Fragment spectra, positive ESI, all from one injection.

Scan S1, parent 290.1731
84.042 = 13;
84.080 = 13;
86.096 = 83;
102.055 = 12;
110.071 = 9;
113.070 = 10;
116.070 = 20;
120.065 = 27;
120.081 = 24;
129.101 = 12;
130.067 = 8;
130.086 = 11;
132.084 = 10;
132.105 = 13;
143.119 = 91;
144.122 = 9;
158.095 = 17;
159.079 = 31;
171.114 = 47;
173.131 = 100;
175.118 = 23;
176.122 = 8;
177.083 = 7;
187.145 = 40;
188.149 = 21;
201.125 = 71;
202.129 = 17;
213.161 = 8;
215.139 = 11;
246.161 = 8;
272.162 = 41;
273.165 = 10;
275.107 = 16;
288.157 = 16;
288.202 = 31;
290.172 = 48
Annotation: Ion C12H24N3O5+, likely [M+H]+ of C12H23N3O5; structure open. RT 1.6 min.
Peak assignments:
84.080 = C5H10N+
86.096 = C5H12N+
102.055 = C4H8NO2+
110.071 = C5H8N3+
113.070 = C5H9N2O+
116.070 = C5H10NO2+
120.065 = C4H10NO3+
120.081 = C8H10N+
129.101 = C6H13N2O+
130.086 = C6H12NO2+
143.119 = C7H15N2O+
158.095 = C11H12N+
171.114 = C8H15N2O2+
187.145 = C9H19N2O2+
201.125 = C9H17N2O3+ loss of C3H7NO2
213.161 = C11H21N2O2+ loss of CH3NO3
215.139 = C10H19N2O3+ loss of C2H5NO2
272.162 = C12H22N3O4+ loss of H2O
290.172 = precursor

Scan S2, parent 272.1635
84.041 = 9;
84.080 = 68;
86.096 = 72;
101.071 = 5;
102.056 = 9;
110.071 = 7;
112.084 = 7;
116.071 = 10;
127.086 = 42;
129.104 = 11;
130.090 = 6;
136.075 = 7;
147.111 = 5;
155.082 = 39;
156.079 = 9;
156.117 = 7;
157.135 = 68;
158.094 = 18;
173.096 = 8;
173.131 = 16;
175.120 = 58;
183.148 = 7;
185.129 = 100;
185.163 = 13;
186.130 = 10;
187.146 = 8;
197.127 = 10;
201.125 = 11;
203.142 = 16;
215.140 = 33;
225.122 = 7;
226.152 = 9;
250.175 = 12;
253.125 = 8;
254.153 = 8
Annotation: Small ions: 116.071 C5H10NO2+, 86.096 C5H12N+, 84.080 C5H10N+. Often a marker: 86.096 (leucine or isoleucine immonium), 84.080 (lysine or pipecolate immonium); isomers are possible. Formula: undetermined. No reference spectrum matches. RT 1.6 min.

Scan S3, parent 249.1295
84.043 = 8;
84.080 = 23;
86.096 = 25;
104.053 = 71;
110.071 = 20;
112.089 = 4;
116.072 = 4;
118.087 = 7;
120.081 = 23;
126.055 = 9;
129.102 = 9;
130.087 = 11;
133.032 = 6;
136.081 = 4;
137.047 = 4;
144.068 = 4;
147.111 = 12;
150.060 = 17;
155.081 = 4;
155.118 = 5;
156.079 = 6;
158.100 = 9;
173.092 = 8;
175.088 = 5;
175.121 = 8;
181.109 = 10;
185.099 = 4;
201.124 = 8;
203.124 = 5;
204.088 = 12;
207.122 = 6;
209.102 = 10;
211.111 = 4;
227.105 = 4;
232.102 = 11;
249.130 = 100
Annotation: Losses from the precursor: NH3 to 232.102, CH4S to 201.124. Tentative formulas, best first: C10H21N2O3S+ (86% of fragment height). If right, neutral C10H20N2O3S, [M+H]+. Assuming C10H21N2O3S+: assigned ions: 232.102 C10H18NO3S+, 211.111 C7H19N2O3S+, 201.124 C9H17N2O3+, 173.092 C7H13N2O3+, 158.100 C8H16NS+, 155.118 C8H15N2O+, 155.081 C7H11N2O2+, 150.060 C5H12NO2S+, 133.032 C5H9O2S+, 130.087 C6H12NO2+, 129.102 C6H13N2O+, 126.055 C6H8NO2+, 120.081 C8H10N+, 118.087 C5H12NO2+, 104.053 C4H10NS+, 86.096 C5H12N+, 84.080 C5H10N+, 84.043 C4H6NO+. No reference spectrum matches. RT 1.6 min.

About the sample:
Species: Mus musculus
MS platform: maXis
Sample: time: 11 months; antibiotics: none; health: obese no IgA; material: feces; strain: C57Bl/6; method: reverse phase C18, ESI positive, maXis Impact HD; genotype: Iga knockout; treatment: high-fat diet; extract: ethanol-water (9:1)
Title: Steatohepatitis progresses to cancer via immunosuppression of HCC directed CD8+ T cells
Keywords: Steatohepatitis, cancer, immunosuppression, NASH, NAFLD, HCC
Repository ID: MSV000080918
